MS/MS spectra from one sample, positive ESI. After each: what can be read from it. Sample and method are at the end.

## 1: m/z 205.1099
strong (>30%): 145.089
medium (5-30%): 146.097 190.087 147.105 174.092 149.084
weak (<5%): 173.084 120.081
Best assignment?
Neutral losses: C2H4O2 to 145.089. Fragments with one fitting formula: 146.097 C10H12N+. Tentative formulas, best first: C10H13N4O+ (68% of fragment height). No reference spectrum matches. Retention time: 14.4 min.

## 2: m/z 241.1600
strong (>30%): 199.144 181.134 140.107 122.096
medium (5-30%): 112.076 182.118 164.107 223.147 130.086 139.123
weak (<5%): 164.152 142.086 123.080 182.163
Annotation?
No confident formula. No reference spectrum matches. Retention time: 15.6 min.

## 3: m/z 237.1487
strong (>30%): 191.143 [C13H19O+ (CH2O2 lost)] 178.159 219.138 [C14H19O2+ (H2O lost)] 167.070 [C9H11O3+ (C5H10 lost)] 161.133 [C12H17+ (C2H4O3 lost)] 167.107 [C10H15O2+ (C4H6O lost)] 180.138 163.148 [C12H19+ (C2H2O3 lost)]
medium (5-30%): 153.055 [C8H9O3+ (C6H12 lost)] 155.070 [C8H11O3+ (C6H10 lost)] 141.055 [C7H9O3+ (C7H12 lost)] 140.107 193.159 [C13H21O+ (CO2 lost)] 181.123
Annotation?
C14H21O3+; most likely C14H20O3 as [M+H]+. No structure assigned. Estimated probability 0.87. Retention time: 16.5 min.

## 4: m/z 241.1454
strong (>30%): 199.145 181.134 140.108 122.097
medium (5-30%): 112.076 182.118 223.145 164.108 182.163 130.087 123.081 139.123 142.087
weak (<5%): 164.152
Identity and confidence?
No confident formula. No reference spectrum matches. Retention time: 16.7 min.

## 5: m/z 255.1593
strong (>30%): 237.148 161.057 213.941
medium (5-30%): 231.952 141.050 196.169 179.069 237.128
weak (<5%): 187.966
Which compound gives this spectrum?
The ion is C14H23O4+. This ion alone may not settle the call. Much of the strong signal is not assigned to this ion. Retention time: 16.9 min.

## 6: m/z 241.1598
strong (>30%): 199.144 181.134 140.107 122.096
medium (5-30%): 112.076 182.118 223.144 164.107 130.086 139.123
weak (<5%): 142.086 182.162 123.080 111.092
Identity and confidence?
No confident formula. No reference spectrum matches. Retention time: 17.6 min.

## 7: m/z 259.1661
strong (>30%): 241.155 [C12H21N2O3+ (H2O lost)] 199.144 217.940
medium (5-30%): 182.118 140.107 235.951 225.160 130.086
weak (<5%): 241.204 165.024 164.107 200.129 112.076
Which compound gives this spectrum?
C12H23N2O4+; most likely C12H22N2O4 as [M+H]+. No structure assigned. Estimated probability 0.83. Retention time: 17.9 min.

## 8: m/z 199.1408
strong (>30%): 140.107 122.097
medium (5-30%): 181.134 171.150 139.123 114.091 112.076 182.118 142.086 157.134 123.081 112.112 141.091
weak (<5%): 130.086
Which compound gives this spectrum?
No confident formula. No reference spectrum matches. Retention time: 18.2 min.

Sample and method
Species: Actinomycetes
Preparation in this study: Actinomycete culture extracts (ethyl acetate, DCM/MeOH and other fractions); UltiMate 3000 UPLC with Bruker Maxis Q-TOF, ESI.
Extract: ethyl acetate
Title: T ISH SEVEN STRAIN MODELLING
